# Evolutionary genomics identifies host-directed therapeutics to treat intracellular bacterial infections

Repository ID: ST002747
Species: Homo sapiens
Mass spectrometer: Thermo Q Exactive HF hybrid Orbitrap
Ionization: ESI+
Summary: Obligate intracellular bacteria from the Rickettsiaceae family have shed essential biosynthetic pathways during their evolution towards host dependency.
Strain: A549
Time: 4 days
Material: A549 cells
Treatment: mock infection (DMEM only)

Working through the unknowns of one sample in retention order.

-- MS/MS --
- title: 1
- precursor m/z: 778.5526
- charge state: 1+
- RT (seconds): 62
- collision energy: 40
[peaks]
57.0708/21 C4H9+
71.0863/37 C5H11+
73.0656/13 C4H9O+
85.1018/18 C6H13+
87.0449/9 C4H7O2+
89.0604/100 C4H9O2+
117.0908/8 C6H13O2+
133.0862/52 C6H13O3+
177.1122/18 C8H17O4+
215.2012/14 C13H27O2+
221.1383/8
233.2726/6
259.2286/7 C15H31O3+
301.7787/21
409.9477/6
508.9680/6
Assignment: Ion C37H80NO15+, likely [M+NH4]+ of C37H76O15; structure open. Class: Organooxygen compounds.
Possible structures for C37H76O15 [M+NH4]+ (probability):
CCCCCCCCCOCCOCCOCCOCCOCCOCCOCCOCCOCCOCCOCCOCCOCCOCCO, p=0.30
other, p=0.70

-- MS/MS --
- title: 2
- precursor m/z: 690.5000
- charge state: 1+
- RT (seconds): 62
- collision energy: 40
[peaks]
57.0709/26 C4H9+
71.0864/41 C5H11+
73.0655/9 C4H9O+
85.1021/21 C6H13+
87.0451/12 C4H7O2+
89.0604/100 C4H9O2+
117.0916/8 C6H13O2+
133.0862/55 C6H13O3+
177.1125/14 C8H17O4+
215.2011/11 C13H27O2+
259.2283/11 C15H31O3+
301.7954/20
681.4185/5
Assignment: Tentatively CCCCCCCCCOCCOCCOCCOCCOCCOCCOCCOCCOCCOCCOCCOCCO (C33H68O13, [M+NH4]+). Class: Organooxygen compounds.
Possible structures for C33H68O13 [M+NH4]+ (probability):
CCCCCCCCCOCCOCCOCCOCCOCCOCCOCCOCCOCCOCCOCCOCCO, p=0.52
other, p=0.48

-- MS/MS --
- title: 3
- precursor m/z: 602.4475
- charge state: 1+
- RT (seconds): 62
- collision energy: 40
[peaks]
57.0707/28 C4H9+
69.0708/6 C5H9+
71.0864/33 C5H11+
73.0656/8 C4H9O+
85.1021/22 C6H13+
87.0449/9 C4H7O2+
89.0604/100 C4H9O2+
117.0915/12 C6H13O2+
133.0863/48 C6H13O3+
136.9970/5
160.8814/5
177.1126/21 C8H17O4+
215.2018/12 C13H27O2+
248.9524/5
263.8769/5
301.8049/18
321.3494/5
Assignment: Tentatively CCCCCCCCCOCCOCCOCCOCCOCCOCCOCCOCCOCCOCCO (C29H60O11, [M+NH4]+). Class: Organooxygen compounds.
Possible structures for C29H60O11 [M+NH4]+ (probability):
CCCCCCCCCOCCOCCOCCOCCOCCOCCOCCOCCOCCOCCO, p=0.59
other, p=0.41

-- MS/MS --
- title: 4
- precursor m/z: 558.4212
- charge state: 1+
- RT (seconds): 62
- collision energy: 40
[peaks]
57.0708/29 C4H9+
71.0863/35 C5H11+
73.0658/10 C4H9O+
85.1022/21 C6H13+
89.0604/100 C4H9O2+
117.0911/6 C6H13O2+
129.0757/6
133.0862/49 C6H13O3+
177.1128/27 C8H17O4+
215.2000/8
259.2275/12 C15H31O3+
301.7910/11
463.0981/6
541.3958/14
Assignment: Tentatively CCCCCCCCCOCCOCCOCCOCCOCCOCCOCCOCCOCCO (C27H56O10, [M+NH4]+). Class: Organooxygen compounds.
Possible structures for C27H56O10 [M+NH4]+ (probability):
CCCCCCCCCOCCOCCOCCOCCOCCOCCOCCOCCOCCO, p=0.52
other, p=0.48

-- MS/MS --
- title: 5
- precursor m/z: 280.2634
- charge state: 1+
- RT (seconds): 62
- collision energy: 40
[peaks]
54.9763/1
55.0551/14 C4H7+
56.0503/8 C3H6N+
57.0709/4 C4H9+
58.0296/2 C2H4NO+
60.0453/2 C2H6NO+
67.0552/16 C5H7+
68.0505/2 C4H6N+
69.0708/10 C5H9+
70.0669/2
79.0550/7 C6H7+
80.0505/2 C5H6N+
81.0708/12 C6H9+
82.0659/7 C5H8N+
83.0864/5 C6H11+
86.0610/3 C4H8NO+
91.0550/5 C7H7+
93.0707/7 C7H9+
94.0657/2 C6H8N+
95.0862/12 C7H11+
96.0814/2 C6H10N+
97.1019/3 C7H13+
105.0709/3 C8H9+
107.0859/2 C8H11+
108.0809/1 C7H10N+
109.1021/3 C8H13+
113.0601/3
119.0861/4 C9H11+
121.1014/3 C9H13+
122.0976/2 C8H12N+
133.1015/2 C10H13+
165.8536/1
250.2532/7
262.2532/5
280.2637/100 C18H34NO+ (precursor)
Assignment: A weak lead: SPB 18:2;O2, C18H35NO2, [M+H-H2O]+.

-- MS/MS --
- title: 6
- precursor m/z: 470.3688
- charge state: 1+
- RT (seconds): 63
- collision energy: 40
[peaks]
57.0709/31 C4H9+
62.0593/8
71.0864/58 C5H11+
85.1021/26 C6H13+
89.0605/100 C4H9O2+
117.0912/9 C6H13O2+
133.0862/50 C6H13O3+
141.0928/8 C8H13O2+
177.1127/26 C8H17O4+
194.1802/8
215.2019/16 C13H27O2+
301.8051/11
327.2014/13
453.3444/34 C23H49O8+
Assignment: [M+NH4]+ of C23H48O8; a weak lead is CCCCCCCCCOCCOCCOCCOCCOCCOCCOCCO or something close to it. Class: Organooxygen compounds.
Possible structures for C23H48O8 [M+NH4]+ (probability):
CCCCCCCCCOCCOCCOCCOCCOCCOCCOCCO, p=0.41
CCC(C)CCCCCOCCOCCOCCOCCOCCOCCOCCO (in silico), p=0.03
CC(C)CCCCCCOCCOCCOCCOCCOCCOCCOCCO (in silico), p=0.03
other, p=0.53

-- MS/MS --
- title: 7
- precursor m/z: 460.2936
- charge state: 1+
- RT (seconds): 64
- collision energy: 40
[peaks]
57.0709/24 C4H9+
71.0864/20 C5H11+
89.0605/46 C4H9O2+
119.0860/25 C9H11+
133.0868/14 C6H13O3+
195.1234/19 C8H19O5+
363.3115/100 C20H43O5+
Assignment: [M+NH4]+ of C20H42O8S; a weak lead is CCCCCCCCCCCCOCCOCCOCCOCCOS(=O)(=O)O or something close to it. Class: Organic sulfuric acids and derivatives.
Possible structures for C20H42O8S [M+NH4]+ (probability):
CCCCCCCCCCCCOCCOCCOCCOCCOS(=O)(=O)O, p=0.67
other, p=0.33

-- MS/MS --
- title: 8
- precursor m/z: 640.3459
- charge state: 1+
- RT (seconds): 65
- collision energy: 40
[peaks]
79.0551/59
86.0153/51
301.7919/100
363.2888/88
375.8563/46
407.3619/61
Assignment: Composition C29H55NO12P+; not identified further. This ion alone may not settle the call.

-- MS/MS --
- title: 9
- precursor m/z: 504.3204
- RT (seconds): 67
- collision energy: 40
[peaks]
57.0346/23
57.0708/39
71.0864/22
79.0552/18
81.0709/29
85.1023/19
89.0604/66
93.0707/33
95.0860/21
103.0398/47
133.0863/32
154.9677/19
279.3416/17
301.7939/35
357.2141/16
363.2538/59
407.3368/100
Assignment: By mass alone: 133.0863 C6H13O3+, 103.0398 C4H7O3+, 95.0860 C7H11+, 93.0707 C7H9+, 89.0604 C4H9O2+, 85.1023 C6H13+, 81.0709 C6H9+, 79.0552 C6H7+, 71.0864 C5H11+. Often a marker: 133.0863 (polyethylene glycol unit), 89.0604 (polyethylene glycol unit); isomers are possible. No confident formula. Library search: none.

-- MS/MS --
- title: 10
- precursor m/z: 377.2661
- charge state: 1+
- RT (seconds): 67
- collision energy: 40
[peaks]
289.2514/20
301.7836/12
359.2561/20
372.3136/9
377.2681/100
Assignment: Ion C21H38NaO4+, likely [M+Na]+ of C21H38O4; structure open.

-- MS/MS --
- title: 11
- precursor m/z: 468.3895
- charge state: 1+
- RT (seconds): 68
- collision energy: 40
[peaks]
57.0708/39 C4H9+
71.0864/28 C5H11+
73.0658/8 C4H9O+
85.1019/22 C6H13+
87.0447/7 C4H7O2+
89.0606/100
120.8884/6
133.0861/58
137.0986/6
177.1123/18
184.0730/10
283.1750/36
301.8017/18
451.3644/43 C24H51O7+
Assignment: [M+NH4]+ of C24H50O7; a weak lead is Hexaethylene glycol monododecyl ether, CCCCCCCCCCCCOCCOCCOCCOCCOCCOCCO or something close to it. Class: Organooxygen compounds.
Possible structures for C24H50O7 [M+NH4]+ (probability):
Hexaethylene glycol monododecyl ether, CCCCCCCCCCCCOCCOCCOCCOCCOCCOCCO, p=0.34
other, p=0.66

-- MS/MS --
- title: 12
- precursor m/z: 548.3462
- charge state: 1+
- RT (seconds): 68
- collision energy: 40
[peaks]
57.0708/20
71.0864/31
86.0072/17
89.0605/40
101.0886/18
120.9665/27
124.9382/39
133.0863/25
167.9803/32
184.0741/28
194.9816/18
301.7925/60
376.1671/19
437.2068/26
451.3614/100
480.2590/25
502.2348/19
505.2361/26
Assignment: By mass alone: 133.0863 C6H13O3+, 89.0605 C4H9O2+, 71.0864 C5H11+, 57.0708 C4H9+. Often a marker: 133.0863 (polyethylene glycol unit), 89.0605 (polyethylene glycol unit); isomers are possible. No confident formula. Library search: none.

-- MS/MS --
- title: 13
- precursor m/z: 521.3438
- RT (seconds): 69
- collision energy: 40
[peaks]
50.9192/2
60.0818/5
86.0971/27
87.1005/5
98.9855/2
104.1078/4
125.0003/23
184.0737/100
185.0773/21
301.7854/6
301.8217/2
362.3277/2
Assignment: Likely the lipid LPC 18:2 (C26H51NO7P, [M]+). The selected precursor is its M+1 isotope peak.

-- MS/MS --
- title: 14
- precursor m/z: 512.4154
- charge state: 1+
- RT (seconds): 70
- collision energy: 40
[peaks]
53.0457/5
57.0708/42 C4H9+
69.0707/5 C5H9+
71.0864/30 C5H11+
73.0657/9 C4H9O+
85.1020/18 C6H13+
89.0605/100 C4H9O2+
94.0083/5
133.0860/43 C6H13O3+
177.1124/23 C8H17O4+
192.9172/5
217.8675/5
257.2461/8
301.7916/7
327.2003/14
495.3869/23
Assignment: [M+NH4]+ of C26H54O8; a weak lead is Dodecylheptaglycol, CCCCCCCCCCCCOCCOCCOCCOCCOCCOCCOCCO or something close to it. Class: Organooxygen compounds.
Possible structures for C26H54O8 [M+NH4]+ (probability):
Dodecylheptaglycol, CCCCCCCCCCCCOCCOCCOCCOCCOCCOCCOCCO, p=0.32
other, p=0.68

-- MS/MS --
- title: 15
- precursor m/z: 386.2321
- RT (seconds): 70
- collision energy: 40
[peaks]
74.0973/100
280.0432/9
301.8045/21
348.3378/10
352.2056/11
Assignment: By mass alone: 74.0973 C4H12N+. Formula candidates: C23H32NO4+ (55% of fragment height). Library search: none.

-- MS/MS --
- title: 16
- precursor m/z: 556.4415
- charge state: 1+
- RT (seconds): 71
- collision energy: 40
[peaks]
57.0709/31 C4H9+
71.0863/23 C5H11+
79.0424/9
85.1020/16 C6H13+
89.0604/100 C4H9O2+
99.0864/8
133.0863/47 C6H13O3+
177.1123/14 C8H17O4+
185.1069/8
212.1364/8
298.1688/10
301.7965/9
371.2273/15
476.2072/8
539.4208/11
553.0240/8
Assignment: [M+NH4]+ of C28H58O9; a weak lead is Octaethylene glycol monododecyl ether, CCCCCCCCCCCCOCCOCCOCCOCCOCCOCCOCCOCCO or something close to it. Class: Organooxygen compounds.
Possible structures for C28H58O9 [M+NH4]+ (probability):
Octaethylene glycol monododecyl ether, CCCCCCCCCCCCOCCOCCOCCOCCOCCOCCOCCOCCO, p=0.63
CC(C)CC(C)CC(CC(C)C)OCCOCCOCCOCCOCCOCCOCCOCCO, p=0.03
other, p=0.34
